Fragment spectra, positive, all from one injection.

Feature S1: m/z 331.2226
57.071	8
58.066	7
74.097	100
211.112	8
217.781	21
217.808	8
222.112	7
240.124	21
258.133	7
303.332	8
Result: Ranked ion formulas (unconfirmed): C16H31N2O5+ 0.11. By mass alone: 74.097 C4H12N+, 57.071 C4H9+. Retention 141 s.

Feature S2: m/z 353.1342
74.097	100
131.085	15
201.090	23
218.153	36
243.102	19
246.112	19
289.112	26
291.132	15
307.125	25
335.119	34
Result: Best ion formula, uncertain: C16H21N2O7+. Another ion of the same compound would help confirm this. Retention 149 s.

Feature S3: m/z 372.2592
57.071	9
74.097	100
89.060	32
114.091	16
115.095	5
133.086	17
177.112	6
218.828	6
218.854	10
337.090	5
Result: Best ion formula, uncertain: C16H38NO8+. Retention 153 s.
Peak assignments: m/z 57.071 C4H9+ | m/z 89.060 C4H9O2+ | m/z 133.086 C6H13O3+ | m/z 177.112 C8H17O4+ (loss of C8H21NO4)

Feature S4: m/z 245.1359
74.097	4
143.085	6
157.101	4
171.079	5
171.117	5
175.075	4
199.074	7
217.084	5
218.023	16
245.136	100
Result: Ion formula C10H22NaO5+; adduct and structure open. Another ion of the same compound would help confirm this. Retention 151 s.

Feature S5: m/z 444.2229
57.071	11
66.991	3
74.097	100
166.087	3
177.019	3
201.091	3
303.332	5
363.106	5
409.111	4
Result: Ranked ion formulas (unconfirmed): C21H34NO9+ 0.43. By mass alone: 74.097 C4H12N+. Retention 162 s.

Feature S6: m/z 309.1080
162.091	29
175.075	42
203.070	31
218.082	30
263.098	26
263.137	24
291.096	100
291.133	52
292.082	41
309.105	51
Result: Likely formula C14H16N2O6 ([M+H]+, ion C14H17N2O6+). This scan alone may not settle the call. Retention 147 s.
Peak assignments: m/z 162.091 C10H12NO+ (loss of C4H5NO5) | m/z 175.075 C11H11O2+ (loss of C3H6N2O4) | m/z 203.070 C12H11O3+ (loss of C2H6N2O3) | m/z 218.082 C12H12NO3+ (loss of C2H5NO3) | m/z 292.082 C14H14NO6+ (loss of NH3)

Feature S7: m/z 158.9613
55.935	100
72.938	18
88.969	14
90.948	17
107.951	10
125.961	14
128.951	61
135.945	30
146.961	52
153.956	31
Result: Likely inorganic or metal-containing ion. Retention 139 s.

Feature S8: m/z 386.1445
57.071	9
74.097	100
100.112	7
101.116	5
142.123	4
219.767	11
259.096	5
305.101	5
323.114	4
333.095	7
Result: Best ion formula, uncertain: C17H24NO9+. This scan alone may not settle the call. Retention 144 s.
Peak assignments: m/z 57.071 C4H9+

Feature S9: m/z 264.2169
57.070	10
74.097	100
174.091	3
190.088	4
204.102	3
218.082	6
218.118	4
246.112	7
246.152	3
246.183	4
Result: Best ion formula, uncertain: C13H30NO4+. Retention 142 s.
Peak assignments: m/z 57.070 C4H9+ | m/z 74.097 C4H12N+ (loss of C9H18O4)

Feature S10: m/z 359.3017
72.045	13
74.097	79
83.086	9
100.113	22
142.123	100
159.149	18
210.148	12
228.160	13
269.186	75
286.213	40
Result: Ranked ion formulas (unconfirmed): C18H39N4O3+ 0.24. By mass alone: 159.149 C8H19N2O+, 142.123 C8H16NO+, 100.113 C6H14N+, 83.086 C6H11+, 74.097 C4H12N+. Retention 157 s.

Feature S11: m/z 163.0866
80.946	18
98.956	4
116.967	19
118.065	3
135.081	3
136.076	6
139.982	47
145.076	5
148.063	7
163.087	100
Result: Best ion formula, uncertain: C9H11N2O+. Retention 145 s.

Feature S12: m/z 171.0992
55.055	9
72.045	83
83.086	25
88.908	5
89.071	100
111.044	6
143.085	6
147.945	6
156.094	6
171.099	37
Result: By mass alone: 111.044 C6H7O2+. Retention 142 s.

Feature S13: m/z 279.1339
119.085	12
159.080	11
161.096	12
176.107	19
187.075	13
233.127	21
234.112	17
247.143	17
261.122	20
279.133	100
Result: Best ion formula, uncertain: C14H19N2O4+. This scan alone may not settle the call. Retention 149 s.
Peak assignments: m/z 119.085 C9H11+ (loss of C5H8N2O4) | m/z 159.080 C11H11O+ (loss of C3H8N2O3) | m/z 161.096 C11H13O+ (loss of C3H6N2O3) | m/z 234.112 C13H16NO3+ (loss of CH3NO) | m/z 279.133 precursor

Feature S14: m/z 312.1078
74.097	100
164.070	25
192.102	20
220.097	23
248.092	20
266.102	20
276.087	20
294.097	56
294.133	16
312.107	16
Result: Likely formula C14H17NO7 ([M+H]+, ion C14H18NO7+). Retention 158 s.
Peak assignments: m/z 74.097 C4H12N+ | m/z 164.070 C9H10NO2+ (loss of C5H8O5) | m/z 192.102 C11H14NO2+ (loss of C3H4O5) | m/z 220.097 C12H14NO3+ (loss of C2H4O4) | m/z 248.092 C13H14NO4+ (loss of CH2O2 + H2O) | m/z 266.102 C13H16NO5+ (loss of CH2O2) | m/z 276.087 C14H14NO5+ (loss of 2 H2O) | m/z 312.107 precursor

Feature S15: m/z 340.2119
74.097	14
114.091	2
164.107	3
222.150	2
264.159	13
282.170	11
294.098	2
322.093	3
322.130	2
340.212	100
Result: Best ion formula, uncertain: C18H30NO5+. Retention 142 s.
Peak assignments: m/z 74.097 C4H12N+ | m/z 114.091 C6H12NO+ | m/z 164.107 C10H14NO+ (loss of C8H16O4) | m/z 222.150 C13H20NO2+ (loss of C5H10O3) | m/z 264.159 C15H22NO3+ (loss of C3H8O2) | m/z 340.212 precursor

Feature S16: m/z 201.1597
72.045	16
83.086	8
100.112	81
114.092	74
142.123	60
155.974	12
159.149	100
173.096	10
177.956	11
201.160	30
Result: [M+H]+ of C10H20N2O2; best candidate, uncertain: N,n'-diacetyl-1,6-diaminohexane, CC(=O)NCCCCCCNC(C)=O. Likely class: Carboxylic acids and derivatives. Retention 144 s.
Peak assignments: m/z 72.045 C3H6NO+ (loss of C7H15NO) | m/z 83.086 C6H11+ (loss of C4H10N2O2) | m/z 100.112 C6H14N+ (loss of C4H7NO2) | m/z 114.092 C6H12NO+ (loss of C4H9NO) | m/z 142.123 C8H16NO+ (loss of C2H5NO) | m/z 159.149 C8H19N2O+ (loss of C2H2O) | m/z 201.160 precursor
Chance of each structure for C10H20N2O2 [M+H]+: N,n'-diacetyl-1,6-diaminohexane, CC(=O)NCCCCCCNC(C)=O (58%) | something else (42%)

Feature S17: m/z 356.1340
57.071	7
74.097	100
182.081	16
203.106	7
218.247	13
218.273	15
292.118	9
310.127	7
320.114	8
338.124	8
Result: Likely formula C16H21NO8 ([M+H]+, ion C16H22NO8+). Retention 153 s.
Peak assignments: m/z 57.071 C4H9+ | m/z 74.097 C4H12N+ | m/z 182.081 C9H12NO3+ (loss of C7H10O5) | m/z 292.118 C15H18NO5+ (loss of CH2O2 + H2O) | m/z 320.114 C16H18NO6+ (loss of 2 H2O) | m/z 338.124 C16H20NO7+ (loss of H2O)

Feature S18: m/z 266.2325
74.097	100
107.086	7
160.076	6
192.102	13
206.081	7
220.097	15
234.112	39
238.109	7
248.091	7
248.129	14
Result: By mass alone: 74.097 C4H12N+. Retention 150 s.

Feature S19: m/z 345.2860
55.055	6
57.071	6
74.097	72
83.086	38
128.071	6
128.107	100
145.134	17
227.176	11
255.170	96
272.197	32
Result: Best ion formula, uncertain: C17H37N4O3+. Another ion of the same compound would help confirm this. Retention 147 s.
Peak assignments: m/z 55.055 C4H7+ | m/z 57.071 C4H9+ | m/z 74.097 C4H12N+ | m/z 83.086 C6H11+ | m/z 128.071 C6H10NO2+ | m/z 128.107 C7H14NO+ | m/z 145.134 C7H17N2O+ | m/z 227.176 C12H23N2O2+ (loss of C5H14N2O) | m/z 272.197 C13H26N3O3+ (loss of C4H11N)

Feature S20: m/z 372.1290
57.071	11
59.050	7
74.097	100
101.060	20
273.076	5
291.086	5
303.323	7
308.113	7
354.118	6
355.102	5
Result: Best ion formula, uncertain: C16H22NO9+. Retention 141 s.
Peak assignments: m/z 57.071 C4H9+ | m/z 59.050 C3H7O+ | m/z 74.097 C4H12N+ | m/z 101.060 C5H9O2+ | m/z 273.076 C15H13O5+ (loss of CH9NO4) | m/z 354.118 C16H20NO8+ (loss of H2O)

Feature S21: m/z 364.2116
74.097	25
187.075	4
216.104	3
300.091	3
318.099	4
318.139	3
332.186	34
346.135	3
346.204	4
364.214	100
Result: Best ion formula, uncertain: C20H30NO5+. Retention 145 s.
Peak assignments: m/z 74.097 C4H12N+ | m/z 187.075 C12H11O2+ (loss of C8H19NO3) | m/z 332.186 C19H26NO4+ (loss of CH4O) | m/z 364.214 precursor

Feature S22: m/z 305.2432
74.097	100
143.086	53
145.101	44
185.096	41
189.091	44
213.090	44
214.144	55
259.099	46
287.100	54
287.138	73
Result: Best ion formula, uncertain: C15H33N2O4+. This scan alone may not settle the call. Retention 144 s.

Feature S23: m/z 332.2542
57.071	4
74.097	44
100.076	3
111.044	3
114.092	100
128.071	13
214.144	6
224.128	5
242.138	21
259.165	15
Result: Best ion formula, uncertain: C16H34N3O4+. Retention 143 s.
Peak assignments: m/z 57.071 C4H9+ | m/z 74.097 C4H12N+ | m/z 114.092 C6H12NO+ | m/z 128.071 C6H10NO2+ | m/z 214.144 C11H20NO3+ (loss of C5H14N2O) | m/z 259.165 C12H23N2O4+ (loss of C4H11N)

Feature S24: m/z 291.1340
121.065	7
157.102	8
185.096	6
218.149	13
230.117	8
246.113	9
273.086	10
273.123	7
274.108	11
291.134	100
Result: Ion formula C15H19N2O4+; adduct and structure open. Retention 155 s.
Peak assignments: m/z 121.065 C8H9O+ (loss of C7H10N2O3) | m/z 157.102 C12H13+ (loss of C3H6N2O4) | m/z 185.096 C13H13O+ (loss of C2H6N2O3) | m/z 230.117 C14H16NO2+ (loss of CH3NO2) | m/z 246.113 C14H16NO3+ (loss of CH3NO) | m/z 274.108 C15H16NO4+ (loss of NH3) | m/z 291.134 precursor

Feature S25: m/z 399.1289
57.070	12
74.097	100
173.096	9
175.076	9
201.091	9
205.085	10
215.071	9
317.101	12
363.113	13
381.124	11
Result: Best ion formula, uncertain: C18H23O10+. This scan alone may not settle the call. Much of the strong signal is not assigned to this ion. Retention 154 s.

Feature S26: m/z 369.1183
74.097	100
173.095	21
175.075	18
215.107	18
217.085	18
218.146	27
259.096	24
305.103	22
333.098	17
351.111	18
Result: Best ion formula, uncertain: C17H21O9+. This scan alone may not settle the call. Retention 162 s.

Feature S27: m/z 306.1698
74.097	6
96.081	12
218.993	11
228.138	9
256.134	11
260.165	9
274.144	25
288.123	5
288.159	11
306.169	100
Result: Neutral losses: CH4O to 274.144, CH2O2 to 260.165. By mass alone: 96.081 C6H10N+, 74.097 C4H12N+. Retention 143 s.

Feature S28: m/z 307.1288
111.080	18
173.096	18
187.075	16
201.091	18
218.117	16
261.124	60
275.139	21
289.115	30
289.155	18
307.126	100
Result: Neutral losses: CH2O2 to 261.124. By mass alone: 111.080 C7H11O+. Retention 157 s.

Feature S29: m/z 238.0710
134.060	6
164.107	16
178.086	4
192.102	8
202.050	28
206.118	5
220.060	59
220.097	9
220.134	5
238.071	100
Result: Best ion formula, uncertain: C11H12NO5+. Retention 154 s.
Peak assignments: m/z 134.060 C8H8NO+ (loss of C3H4O4) | m/z 202.050 C11H8NO3+ (loss of 2 H2O) | m/z 220.060 C11H10NO4+ (loss of H2O) | m/z 238.071 precursor

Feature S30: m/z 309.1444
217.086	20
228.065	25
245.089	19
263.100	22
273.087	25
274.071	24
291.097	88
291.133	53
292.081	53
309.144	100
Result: Ion formula C15H21N2O5+; adduct and structure open. This scan alone may not settle the call. Retention 146 s.

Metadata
Source given for the study: environmental samples
MS platform: Q Exactive
Material: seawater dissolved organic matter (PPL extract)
Method: LC-MS/MS positive mode, Q Exactive
Setting: CTD cast seawater
Project: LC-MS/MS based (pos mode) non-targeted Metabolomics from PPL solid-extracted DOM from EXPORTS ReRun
Tags: dom, EXPORTS, Marine Metabolomics
